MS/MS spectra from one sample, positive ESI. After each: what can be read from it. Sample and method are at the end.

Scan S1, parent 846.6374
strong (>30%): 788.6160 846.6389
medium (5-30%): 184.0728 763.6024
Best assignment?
Best ion formula, uncertain: C50H89NO7P+. tR 435 s.

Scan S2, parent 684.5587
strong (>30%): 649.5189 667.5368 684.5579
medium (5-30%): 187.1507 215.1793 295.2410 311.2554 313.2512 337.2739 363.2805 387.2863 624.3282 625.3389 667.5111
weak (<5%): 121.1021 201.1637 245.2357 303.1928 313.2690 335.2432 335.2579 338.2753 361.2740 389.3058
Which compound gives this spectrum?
Composition C43H74NO5+; not identified further. This scan alone may not settle the call. tR 436 s.

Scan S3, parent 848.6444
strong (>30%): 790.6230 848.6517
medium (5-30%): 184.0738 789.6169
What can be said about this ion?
Likely the lipid PC O-42:7 (C50H88NO7P, [M+H]+). What was isolated is the M+2 isotope of that ion. tR 437 s.

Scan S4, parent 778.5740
strong (>30%): 778.5736 [C45H81NO7P+ (precursor)]
medium (5-30%): 361.2733 [C23H37O3+] 387.2897 [C25H39O3+] 392.2927 [C20H43NO4P+] 637.5554
weak (<5%): 418.3084 [C22H45NO4P+] 510.2987 [C27H45NO6P+] 760.5668 [C45H79NO6P+]
What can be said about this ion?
Tentatively the lipid PE O-40:6 (C45H80NO7P, [M+H]+). tR 439 s.

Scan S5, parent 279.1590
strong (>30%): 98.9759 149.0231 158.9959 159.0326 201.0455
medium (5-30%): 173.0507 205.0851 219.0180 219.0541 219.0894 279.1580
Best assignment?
Likely calcium adduct ion: CaC10H27N2O4+. tR 447 s.

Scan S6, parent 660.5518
strong (>30%): 337.2737 625.5159 643.5272 [C39H72NaO5+] 660.5560 [C39H75NNaO5+ (precursor)]
medium (5-30%): 339.2893 361.2737 363.2902 [C23H39O3+]
weak (<5%): 271.2387 287.2331 289.2516 311.2573 365.3058 [C23H41O3+]
What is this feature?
Best ion formula, uncertain: C39H75NNaO5+. Another ion of the same compound would help confirm this. tR 448 s.

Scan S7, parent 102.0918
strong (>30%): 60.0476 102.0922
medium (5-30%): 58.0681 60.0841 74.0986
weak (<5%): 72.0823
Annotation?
Best ion formula, uncertain: C5H12NO+. tR 448 s.

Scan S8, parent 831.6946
strong (>30%): 831.6932 [C47H96N2O7P+ (precursor)]
medium (5-30%): 184.0731 [C5H15NO4P+] 773.6508 [C44H90N2O6P+]
What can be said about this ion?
Likely the lipid SM 42:1;O3 (C47H95N2O7P, [M+H]+). This scan alone may not settle the call. tR 449 s.

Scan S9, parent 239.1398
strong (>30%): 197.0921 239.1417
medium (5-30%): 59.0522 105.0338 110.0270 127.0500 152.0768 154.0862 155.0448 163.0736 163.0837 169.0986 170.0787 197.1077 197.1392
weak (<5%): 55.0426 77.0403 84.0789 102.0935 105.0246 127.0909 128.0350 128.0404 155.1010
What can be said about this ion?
Precursor loses C3H6 to 197.0921. Low-mass fragments fit 155.0448 C6H7N2O3+, 128.0350 C5H6NO3+, 127.0500 C5H7N2O2+. tR 451 s.

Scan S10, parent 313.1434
strong (>30%): 91.0559 149.0237 [C8H5O3+] 205.0869 [C12H13O3+] 313.1457 [C19H21O4+ (precursor)]
medium (5-30%): 100.1112 239.0713 [C15H11O3+]
weak (<5%): 65.0397 [C5H5+]
Identity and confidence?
[M+H]+ of C19H20O4; probably Benzyl butyl phthalate, CCCCOC(=O)c1ccccc1C(=O)OCc1ccccc1 or a near isomer. Likely class: Benzene and substituted derivatives. This scan alone may not settle the call. tR 451 s.
Chance of each structure for C19H20O4 [M+H]+: 0.80 Benzyl butyl phthalate, CCCCOC(=O)c1ccccc1C(=O)OCc1ccccc1; 0.20 not listed

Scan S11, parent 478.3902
strong (>30%): 88.1129 [C5H14N+] 478.3893 [C29H52NO4+ (precursor)]
medium (5-30%): 88.0762 [C4H10NO+]
Which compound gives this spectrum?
Best ion formula, uncertain: C29H52NO4+. tR 451 s.

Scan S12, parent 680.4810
strong (>30%): 607.3913 [C38H56O4P+] 663.4526 [C42H64O4P+]
medium (5-30%): 439.2043 [C26H32O4P+] 495.2663 [C30H40O4P+] 551.3293 [C34H48O4P+] 680.4804 [C42H67NO4P+ (precursor)]
What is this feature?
Likely Tris(2,4-di-tert-butylphenyl)phosphate, CC(C)(C)c1ccc(OP(=O)(Oc2ccc(C(C)(C)C)cc2C(C)(C)C)Oc2ccc(C(C)(C)C)cc2C(C)(C)C)c(C(C)(C)C)c1 (C42H63O4P, [M+NH4]+). Likely class: Organic phosphoric acids and derivatives. tR 452 s.
Chance of each structure for C42H63O4P [M+NH4]+: 0.73 Tris(2,4-di-tert-butylphenyl)phosphate, CC(C)(C)c1ccc(OP(=O)(Oc2ccc(C(C)(C)C)cc2C(C)(C)C)Oc2ccc(C(C)(C)C)cc2C(C)(C)C)c(C(C)(C)C)c1; 0.04 tris(3,5-ditert-butylphenyl) phosphate, CC(C)(C)c1cc(OP(=O)(Oc2cc(C(C)(C)C)cc(C(C)(C)C)c2)Oc2cc(C(C)(C)C)cc(C(C)(C)C)c2)cc(C(C)(C)C)c1; 0.23 not listed

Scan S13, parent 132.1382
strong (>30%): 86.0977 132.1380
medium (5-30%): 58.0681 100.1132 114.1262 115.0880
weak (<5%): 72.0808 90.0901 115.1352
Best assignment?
Best ion formula, uncertain: C7H18NO+. This spectrum alone may not be enough to confirm it. tR 453 s.

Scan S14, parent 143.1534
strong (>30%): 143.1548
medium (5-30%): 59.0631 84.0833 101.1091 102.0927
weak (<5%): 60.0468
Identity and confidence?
Best ion formula, uncertain: C8H19N2+. This spectrum alone may not be enough to confirm it. tR 453 s.

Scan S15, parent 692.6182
strong (>30%): 692.6180 [C43H82NO5+ (precursor)]
medium (5-30%): 100.1131 [C6H14N+]
weak (<5%): 83.0875
Which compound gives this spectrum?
Likely formula C43H81NO5 ([M+H]+, ion C43H82NO5+). tR 455 s.

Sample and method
Source: Homo sapiens
Sample: treatment: peak exercise; material: plasma; clinical group: scleroderma, high risk, borderline pulmonary pressures; method: reversed-phase LC-MS, positive mode, QTOF
Data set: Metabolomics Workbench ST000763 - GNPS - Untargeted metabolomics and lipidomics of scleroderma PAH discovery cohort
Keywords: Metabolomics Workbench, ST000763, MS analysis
